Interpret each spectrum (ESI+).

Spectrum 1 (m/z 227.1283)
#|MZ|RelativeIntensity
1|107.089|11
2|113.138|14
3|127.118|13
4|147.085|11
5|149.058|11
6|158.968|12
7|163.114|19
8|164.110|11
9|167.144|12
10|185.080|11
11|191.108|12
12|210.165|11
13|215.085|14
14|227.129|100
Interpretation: Best ion formula, uncertain: C12H19O4+. RT 3.8 min.

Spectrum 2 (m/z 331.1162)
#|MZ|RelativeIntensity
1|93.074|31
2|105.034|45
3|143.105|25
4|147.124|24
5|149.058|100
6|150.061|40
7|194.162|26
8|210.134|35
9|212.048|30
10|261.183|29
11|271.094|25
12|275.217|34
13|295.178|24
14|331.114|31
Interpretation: Mass differences fit C2H4O2 to 271.094. Low-mass fragments fit 147.124 C5H15N4O+. RT 3.6 min.

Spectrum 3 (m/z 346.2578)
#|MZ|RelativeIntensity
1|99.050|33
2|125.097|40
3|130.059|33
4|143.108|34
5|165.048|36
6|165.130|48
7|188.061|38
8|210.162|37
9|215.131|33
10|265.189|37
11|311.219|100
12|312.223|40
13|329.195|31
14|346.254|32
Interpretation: Best ion formula, uncertain: C18H36NO5+. This scan alone may not settle the call. Some main peaks are unassigned, so the spectrum may be mixed. RT 3.9 min.

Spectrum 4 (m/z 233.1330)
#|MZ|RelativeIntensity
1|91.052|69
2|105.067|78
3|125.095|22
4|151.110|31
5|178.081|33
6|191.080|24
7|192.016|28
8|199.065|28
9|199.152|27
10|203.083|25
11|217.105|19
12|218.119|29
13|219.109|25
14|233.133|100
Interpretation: Best ion formula, uncertain: C18H17+. This scan alone may not settle the call. Some main peaks are unassigned, so the spectrum may be mixed. RT 4.2 min.

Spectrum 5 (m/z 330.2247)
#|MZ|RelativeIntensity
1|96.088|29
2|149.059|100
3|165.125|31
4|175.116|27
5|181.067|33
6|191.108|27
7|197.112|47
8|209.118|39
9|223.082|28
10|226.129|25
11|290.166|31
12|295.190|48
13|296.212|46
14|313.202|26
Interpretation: Best ion formula, uncertain: C17H32NO5+. This scan alone may not settle the call. Some main peaks are unassigned, so the spectrum may be mixed. RT 4.0 min.

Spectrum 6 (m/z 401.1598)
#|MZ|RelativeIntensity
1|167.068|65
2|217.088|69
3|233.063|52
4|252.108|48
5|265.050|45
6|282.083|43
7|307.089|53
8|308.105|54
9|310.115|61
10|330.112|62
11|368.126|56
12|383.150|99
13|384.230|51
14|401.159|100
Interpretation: Best ion formula, uncertain: C22H25O7+. This scan alone may not settle the call. Some main peaks are unassigned, so the spectrum may be mixed. RT 3.7 min.

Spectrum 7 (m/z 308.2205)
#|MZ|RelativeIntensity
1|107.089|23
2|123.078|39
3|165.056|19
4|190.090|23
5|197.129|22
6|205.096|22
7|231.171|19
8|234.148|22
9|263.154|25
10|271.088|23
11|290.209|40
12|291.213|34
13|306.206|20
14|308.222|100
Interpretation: Best ion formula, uncertain: C18H30NO3+. This scan alone may not settle the call. RT 3.8 min.

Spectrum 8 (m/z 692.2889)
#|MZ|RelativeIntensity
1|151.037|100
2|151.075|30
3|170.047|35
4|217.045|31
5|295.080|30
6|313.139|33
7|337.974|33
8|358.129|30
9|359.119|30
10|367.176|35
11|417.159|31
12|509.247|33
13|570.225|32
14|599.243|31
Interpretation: Best ion formula, uncertain: C34H46NO14+. This scan alone may not settle the call. RT 3.6 min.
Peak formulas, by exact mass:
  599.243 = C32H39O11+ loss of C2H7NO3
  417.159 = C15H29O13+
  367.176 = C19H27O7+
  359.119 = C12H23O12+
  358.129 = C19H20NO6+
  295.080 = C14H15O7+
  151.075 = C9H11O2+
  151.037 = C8H7O3+

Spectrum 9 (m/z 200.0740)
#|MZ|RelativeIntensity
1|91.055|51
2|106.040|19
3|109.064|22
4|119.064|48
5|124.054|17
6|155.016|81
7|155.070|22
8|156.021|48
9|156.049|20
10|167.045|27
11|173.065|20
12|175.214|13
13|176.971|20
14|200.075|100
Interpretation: Likely formula C9H13NO2S ([M+H]+, ion C9H14NO2S+). RT 3.9 min.

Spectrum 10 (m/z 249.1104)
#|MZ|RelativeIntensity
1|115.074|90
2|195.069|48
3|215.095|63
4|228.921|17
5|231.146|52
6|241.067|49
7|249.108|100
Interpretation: Best ion formula, uncertain: C12H18NaO4+. Another ion of the same compound would help confirm this. Some main peaks are unassigned, so the spectrum may be mixed. RT 3.8 min.

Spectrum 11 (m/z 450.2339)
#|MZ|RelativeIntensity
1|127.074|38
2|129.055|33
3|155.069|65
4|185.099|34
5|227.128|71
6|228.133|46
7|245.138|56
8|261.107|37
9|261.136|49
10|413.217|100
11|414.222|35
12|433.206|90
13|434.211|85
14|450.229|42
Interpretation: The ion is C20H36NO10+. This scan alone may not settle the call. RT 4.2 min.

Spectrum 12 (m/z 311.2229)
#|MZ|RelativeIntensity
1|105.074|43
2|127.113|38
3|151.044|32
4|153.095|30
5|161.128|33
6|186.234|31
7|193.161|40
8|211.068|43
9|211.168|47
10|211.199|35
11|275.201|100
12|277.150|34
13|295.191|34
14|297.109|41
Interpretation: Best ion formula, uncertain: C18H31O4+. This scan alone may not settle the call. Some main peaks are unassigned, so the spectrum may be mixed. RT 3.9 min.

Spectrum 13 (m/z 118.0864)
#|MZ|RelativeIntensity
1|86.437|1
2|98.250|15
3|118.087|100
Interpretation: Best ion formula, uncertain: C5H12NO2+. This scan alone may not settle the call. RT 4.0 min.

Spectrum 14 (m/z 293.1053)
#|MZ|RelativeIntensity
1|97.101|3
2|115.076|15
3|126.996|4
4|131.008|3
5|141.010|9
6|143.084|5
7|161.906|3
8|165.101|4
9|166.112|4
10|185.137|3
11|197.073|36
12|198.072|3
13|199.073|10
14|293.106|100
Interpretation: [M+H]+ of C15H17ClN2O2; best candidate, uncertain: Climbazole, CC(C)(C)C(=O)C(Oc1ccc(Cl)cc1)n1ccnc1. RT 4.1 min.
Chance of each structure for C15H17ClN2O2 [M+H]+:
  Climbazole, CC(C)(C)C(=O)C(Oc1ccc(Cl)cc1)n1ccnc1 (62%)
  not listed (38%)
Peak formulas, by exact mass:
  293.106 = C15H18ClN2O2+ (precursor)
  197.073 = C11H14ClO+ loss of C4H4N2O
  165.101 = C9H13N2O+
  143.084 = C11H11+
  141.010 = C7H6ClO+
  126.996 = C6H4ClO+
  115.076 = C6H11O2+
  97.101 = C7H13+

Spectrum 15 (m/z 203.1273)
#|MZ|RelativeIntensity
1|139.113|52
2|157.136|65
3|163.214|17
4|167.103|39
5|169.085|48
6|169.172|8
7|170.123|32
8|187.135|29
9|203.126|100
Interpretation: Best ion formula, uncertain: C10H19O4+. RT 3.6 min.

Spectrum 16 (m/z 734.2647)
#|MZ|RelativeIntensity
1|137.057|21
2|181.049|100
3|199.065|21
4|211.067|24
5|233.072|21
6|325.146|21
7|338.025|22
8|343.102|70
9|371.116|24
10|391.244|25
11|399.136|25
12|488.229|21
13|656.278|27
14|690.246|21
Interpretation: Best ion formula, uncertain: C35H44NO16+. RT 3.7 min.
Peak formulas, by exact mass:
  399.136 = C29H19O2+
  371.116 = C13H23O12+
  343.102 = C15H19O9+
  181.049 = C9H9O4+

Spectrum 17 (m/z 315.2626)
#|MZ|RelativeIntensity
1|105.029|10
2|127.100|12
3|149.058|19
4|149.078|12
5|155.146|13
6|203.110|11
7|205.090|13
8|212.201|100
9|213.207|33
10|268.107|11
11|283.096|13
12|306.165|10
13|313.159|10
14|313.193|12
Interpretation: The ion is C17H35N2O3+. This scan alone may not settle the call. RT 4.2 min.
Chance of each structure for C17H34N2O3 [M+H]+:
  2-[3-(decanoylamino)propyl-dimethylazaniumyl]acetate, CCCCCCCCCC(=O)NCCC[N+](C)(C)CC(=O)[O-] (43%)
  not listed (57%)
Peak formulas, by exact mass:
  212.201 = C13H26NO+
  149.058 = C9H9O2+
  105.029 = C2H5N2O3+

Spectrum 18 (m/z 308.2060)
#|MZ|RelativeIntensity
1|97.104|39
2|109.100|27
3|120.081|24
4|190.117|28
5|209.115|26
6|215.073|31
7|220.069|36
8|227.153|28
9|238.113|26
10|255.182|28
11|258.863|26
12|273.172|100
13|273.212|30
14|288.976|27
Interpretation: Best ion formula, uncertain: C14H30NO6+. This scan alone may not settle the call. Some main peaks are unassigned, so the spectrum may be mixed. RT 4.1 min.

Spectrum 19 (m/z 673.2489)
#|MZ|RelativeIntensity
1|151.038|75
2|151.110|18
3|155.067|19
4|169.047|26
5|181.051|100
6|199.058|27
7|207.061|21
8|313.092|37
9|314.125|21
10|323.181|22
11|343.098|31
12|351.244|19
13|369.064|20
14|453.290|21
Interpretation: Best ion formula, uncertain: C32H42NaO14+. This scan alone may not settle the call. RT 3.6 min.
Peak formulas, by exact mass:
  207.061 = C9H12NaO4+
  169.047 = C6H10NaO4+
  155.067 = C6H12NaO3+
  151.110 = C8H16NaO+
  151.038 = C8H7O3+

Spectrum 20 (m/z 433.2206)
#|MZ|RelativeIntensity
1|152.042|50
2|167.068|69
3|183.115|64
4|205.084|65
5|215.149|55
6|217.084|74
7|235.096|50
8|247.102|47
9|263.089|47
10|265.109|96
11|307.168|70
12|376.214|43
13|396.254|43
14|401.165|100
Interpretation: Best ion formula, uncertain: C24H33O7+. This scan alone may not settle the call. Some main peaks are unassigned, so the spectrum may be mixed. RT 3.8 min.

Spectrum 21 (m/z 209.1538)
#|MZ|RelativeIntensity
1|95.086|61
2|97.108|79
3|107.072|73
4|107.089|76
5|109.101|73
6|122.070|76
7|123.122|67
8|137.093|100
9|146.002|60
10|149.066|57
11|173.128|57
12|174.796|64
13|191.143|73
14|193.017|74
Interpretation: The ion is C13H21O2+. Some main peaks are unassigned, so the spectrum may be mixed. RT 3.7 min.

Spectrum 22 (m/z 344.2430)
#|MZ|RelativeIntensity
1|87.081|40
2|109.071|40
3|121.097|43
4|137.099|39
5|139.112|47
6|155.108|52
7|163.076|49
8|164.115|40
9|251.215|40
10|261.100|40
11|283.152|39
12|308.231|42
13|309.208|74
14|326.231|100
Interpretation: Best ion formula, uncertain: C18H34NO5+. Some main peaks are unassigned, so the spectrum may be mixed. RT 4.2 min.

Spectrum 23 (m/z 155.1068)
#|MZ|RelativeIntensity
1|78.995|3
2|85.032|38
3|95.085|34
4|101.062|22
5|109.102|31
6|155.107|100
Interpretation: Likely formula C9H14O2 ([M+H]+, ion C9H15O2+). RT 3.7 min.
Chance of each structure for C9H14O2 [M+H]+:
  7-methyloct-7-ene-2,4-dione, C=C(C)CCC(=O)CC(C)=O (7%)
  methyl (1S)-5,5-dimethylcyclopent-2-ene-1-carboxylate, COC(=O)C1C=CCC1(C)C (6%)
  4-(2-methylbutan-2-yl)-3H-furan-2-one, CCC(C)(C)C1=COC(=O)C1 (5%)
  Boschnialactone, CC1CCC2CC(=O)OCC12 (4%)
  4-(2-methylidenebutyl)oxolan-2-one, C=C(CC)CC1COC(=O)C1 (3%)
  not listed (75%)
Peak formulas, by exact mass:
  155.107 = C9H15O2+ (precursor)
  109.102 = C8H13+ loss of CH2O2
  95.085 = C7H11+ loss of C2H4O2

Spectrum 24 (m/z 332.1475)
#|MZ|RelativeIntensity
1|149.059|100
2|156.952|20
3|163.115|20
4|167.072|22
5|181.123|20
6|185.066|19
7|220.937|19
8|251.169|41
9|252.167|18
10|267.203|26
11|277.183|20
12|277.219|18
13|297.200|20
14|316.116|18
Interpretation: Best ion formula, uncertain: C18H22NO5+. This scan alone may not settle the call. Some main peaks are unassigned, so the spectrum may be mixed. RT 4.1 min.

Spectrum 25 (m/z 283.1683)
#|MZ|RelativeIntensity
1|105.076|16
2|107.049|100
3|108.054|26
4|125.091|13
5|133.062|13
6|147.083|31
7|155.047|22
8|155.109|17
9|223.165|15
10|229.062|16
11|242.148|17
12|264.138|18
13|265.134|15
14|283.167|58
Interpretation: Best ion formula, uncertain: C19H23O2+. Some main peaks are unassigned, so the spectrum may be mixed. RT 3.7 min.

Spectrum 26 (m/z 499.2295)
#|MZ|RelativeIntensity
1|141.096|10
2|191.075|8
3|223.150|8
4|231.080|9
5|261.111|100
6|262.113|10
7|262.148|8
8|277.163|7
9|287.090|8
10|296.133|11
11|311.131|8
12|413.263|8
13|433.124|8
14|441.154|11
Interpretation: Best ion formula, uncertain: C26H36NaO8+. RT 4.2 min.
Peak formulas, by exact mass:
  441.154 = C22H26NaO8+ loss of C4H10
  277.163 = C13H25O6+

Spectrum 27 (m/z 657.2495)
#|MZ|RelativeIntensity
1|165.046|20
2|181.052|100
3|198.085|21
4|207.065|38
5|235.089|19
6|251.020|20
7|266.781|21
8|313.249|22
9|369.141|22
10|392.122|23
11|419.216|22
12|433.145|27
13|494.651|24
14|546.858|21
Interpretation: Best ion formula, uncertain: C34H41O13+. Another ion of the same compound would help confirm this. Some main peaks are unassigned, so the spectrum may be mixed. RT 3.8 min.

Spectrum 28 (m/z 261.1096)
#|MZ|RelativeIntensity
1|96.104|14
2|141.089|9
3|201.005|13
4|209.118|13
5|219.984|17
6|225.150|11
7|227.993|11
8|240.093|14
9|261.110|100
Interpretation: Best ion formula, uncertain: C13H18NaO4+. This scan alone may not settle the call. RT 4.1 min.

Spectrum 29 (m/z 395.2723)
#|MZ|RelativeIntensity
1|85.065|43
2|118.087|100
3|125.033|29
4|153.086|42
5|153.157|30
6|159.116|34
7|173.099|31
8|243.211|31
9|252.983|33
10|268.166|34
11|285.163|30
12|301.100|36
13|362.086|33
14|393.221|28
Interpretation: Low-mass fragments fit 118.087 C5H12NO2+. RT 4.2 min.

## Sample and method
Organism: Homo sapiens
Acquired on: maXis
This injection: material: skin swab, Face; time: week 9; clinical group: healthy; method: C18 positive ESI, maXis Q-TOF; treatment: personal products resumed
Data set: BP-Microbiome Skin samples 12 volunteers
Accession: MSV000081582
